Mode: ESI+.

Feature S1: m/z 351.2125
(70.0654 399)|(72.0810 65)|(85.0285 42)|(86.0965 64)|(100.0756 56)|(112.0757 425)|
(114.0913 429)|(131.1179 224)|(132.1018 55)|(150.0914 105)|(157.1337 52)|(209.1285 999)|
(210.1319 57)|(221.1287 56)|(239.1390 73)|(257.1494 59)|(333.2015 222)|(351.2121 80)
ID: Precursor loses H2O to 333.2015. Ranked ion formulas (unconfirmed): C15H31N2O7+ (score 0.67, explains 83%). If right, neutral C15H30N2O7, [M+H]+. Under C15H31N2O7+: main product ions: 333.2015 C15H29N2O6+, 257.1494 C12H21N2O4+, 239.1390 C12H19N2O3+, 221.1287 C12H17N2O2+, 157.1337 C8H17N2O+, 150.0914 C9H12NO+, 132.1018 C6H14NO2+, 131.1179 C6H15N2O+, 114.0913 C6H12NO+, 112.0757 C6H10NO+, 100.0756 C5H10NO+, 86.0965 C5H12N+, 85.0285 C4H5O2+, 72.0810 C4H10N+, 70.0654 C4H8N+. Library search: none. Observed at 0.4 min.

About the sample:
Species: Homo sapiens
Mass spectrometer: Q Exactive
Study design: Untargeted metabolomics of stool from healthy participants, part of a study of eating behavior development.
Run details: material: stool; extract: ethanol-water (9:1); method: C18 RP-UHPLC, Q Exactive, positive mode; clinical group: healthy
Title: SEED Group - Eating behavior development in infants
